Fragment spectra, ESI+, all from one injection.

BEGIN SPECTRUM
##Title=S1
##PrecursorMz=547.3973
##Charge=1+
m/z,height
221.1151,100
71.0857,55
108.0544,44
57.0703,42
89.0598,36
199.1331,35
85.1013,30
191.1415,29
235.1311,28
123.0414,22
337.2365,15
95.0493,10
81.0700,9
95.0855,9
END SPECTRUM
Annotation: Small ions: 95.0855 C7H11+, 95.0493 C6H7O+, 89.0598 C4H9O2+, 85.1013 C6H13+, 81.0700 C6H9+, 71.0857 C5H11+, 57.0703 C4H9+. Formula: undetermined. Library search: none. Retention time: 525 s.

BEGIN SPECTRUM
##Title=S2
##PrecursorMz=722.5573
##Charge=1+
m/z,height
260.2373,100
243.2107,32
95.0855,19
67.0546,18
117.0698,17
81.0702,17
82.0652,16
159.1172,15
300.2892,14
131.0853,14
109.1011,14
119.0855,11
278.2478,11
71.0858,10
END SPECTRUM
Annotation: Tentative composition C42H76NO8+. (p = 0.82). Retention time: 527 s.
Peaks:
67.0546 C5H7+
71.0858 C5H11+
81.0702 C6H9+
82.0652 C5H8N+
95.0855 C7H11+
109.1011 C8H13+
117.0698 C9H9+
119.0855 C9H11+
131.0853 C10H11+
159.1172 C12H15+
243.2107 C18H27+
260.2373 C18H30N+
278.2478 C18H32NO+
300.2892 C18H38NO2+

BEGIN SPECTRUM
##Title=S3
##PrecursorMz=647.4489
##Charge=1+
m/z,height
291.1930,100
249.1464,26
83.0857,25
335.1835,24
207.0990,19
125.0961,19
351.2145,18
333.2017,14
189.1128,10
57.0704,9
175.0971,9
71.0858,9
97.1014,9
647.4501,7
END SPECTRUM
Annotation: Tentative composition C36H64NaO8+. Another ion of the same compound would help confirm this. (p = 0.61). Retention time: 530 s.
Peaks:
57.0704 C4H9+
71.0858 C5H11+
83.0857 C6H11+
97.1014 C7H13+
175.0971 C8H15O4+
189.1128 C9H17O4+
207.0990 C10H16NaO3+
249.1464 C13H22NaO3+
291.1930 C16H28NaO3+
335.1835 C17H28NaO5+
351.2145 C18H32NaO5+
647.4501 C36H64NaO8+ (precursor)

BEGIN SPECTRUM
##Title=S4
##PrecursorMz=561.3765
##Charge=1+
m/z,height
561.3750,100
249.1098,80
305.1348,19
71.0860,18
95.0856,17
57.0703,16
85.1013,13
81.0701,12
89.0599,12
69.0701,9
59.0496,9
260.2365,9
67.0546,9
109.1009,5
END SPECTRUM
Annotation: Tentative composition C31H54NaO7+. (p = 0.69). Retention time: 527 s.
Peaks:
57.0703 C4H9+
59.0496 C3H7O+
67.0546 C5H7+
69.0701 C5H9+
71.0860 C5H11+
81.0701 C6H9+
85.1013 C6H13+
95.0856 C7H11+
109.1009 C8H13+
249.1098 C12H18NaO4+
305.1348 C15H22NaO5+
561.3750 C31H54NaO7+ (precursor)

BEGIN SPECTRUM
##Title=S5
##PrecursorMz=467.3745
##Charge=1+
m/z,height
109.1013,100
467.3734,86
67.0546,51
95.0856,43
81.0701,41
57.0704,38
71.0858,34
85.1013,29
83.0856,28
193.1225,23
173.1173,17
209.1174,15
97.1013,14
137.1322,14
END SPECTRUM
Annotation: Small ions: 173.1173 C9H17O3+, 137.1322 C10H17+, 109.1013 C8H13+, 97.1013 C7H13+, 95.0856 C7H11+, 85.1013 C6H13+, 83.0856 C6H11+, 81.0701 C6H9+, 71.0858 C5H11+, 67.0546 C5H7+, 57.0704 C4H9+. Formula candidates: C28H51O5+ (96% of fragment height). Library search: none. Retention time: 527 s.

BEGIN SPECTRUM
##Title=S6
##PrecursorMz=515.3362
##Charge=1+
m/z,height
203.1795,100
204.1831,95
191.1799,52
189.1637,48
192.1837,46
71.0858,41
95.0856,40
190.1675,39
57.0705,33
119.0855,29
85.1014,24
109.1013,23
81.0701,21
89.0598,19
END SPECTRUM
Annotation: Small ions: 119.0855 C9H11+, 109.1013 C8H13+, 95.0856 C7H11+, 89.0598 C4H9O2+, 85.1014 C6H13+, 81.0701 C6H9+, 71.0858 C5H11+, 57.0705 C4H9+. Formula: undetermined. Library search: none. Retention time: 524 s.

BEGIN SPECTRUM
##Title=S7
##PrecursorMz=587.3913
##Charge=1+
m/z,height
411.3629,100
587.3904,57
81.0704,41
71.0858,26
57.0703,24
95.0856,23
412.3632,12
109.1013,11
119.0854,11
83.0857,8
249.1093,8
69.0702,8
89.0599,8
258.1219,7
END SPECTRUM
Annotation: Tentative composition C33H56NaO7+. The call may need more than this one scan. (p = 0.61). Retention time: 529 s.
Peaks:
57.0703 C4H9+
69.0702 C5H9+
71.0858 C5H11+
81.0704 C6H9+
83.0857 C6H11+
95.0856 C7H11+
109.1013 C8H13+
119.0854 C9H11+
249.1093 C12H18NaO4+
411.3629 C29H47O+
587.3904 C33H56NaO7+ (precursor)

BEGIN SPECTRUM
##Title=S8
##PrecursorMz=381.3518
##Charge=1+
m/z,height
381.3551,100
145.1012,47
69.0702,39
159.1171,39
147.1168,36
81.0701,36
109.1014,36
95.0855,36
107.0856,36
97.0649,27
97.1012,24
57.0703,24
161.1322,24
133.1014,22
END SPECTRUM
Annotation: Formula candidates: C28H45+ (95% of fragment height). Under C28H45+: assigned ions: 161.1322 C12H17+, 159.1171 C12H15+, 147.1168 C11H15+, 145.1012 C11H13+, 109.1014 C8H13+, 107.0856 C8H11+, 97.1012 C7H13+, 95.0855 C7H11+, 81.0701 C6H9+, 69.0702 C5H9+, 57.0703 C4H9+. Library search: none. Retention time: 528 s.

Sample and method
Acquired on: Q Exactive
Method: C18 RP-UHPLC Q Exactive positive
Run type: blank
Dataset: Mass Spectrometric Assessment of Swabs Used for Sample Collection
Tags: Swab, metabolomics, GNPS, feces
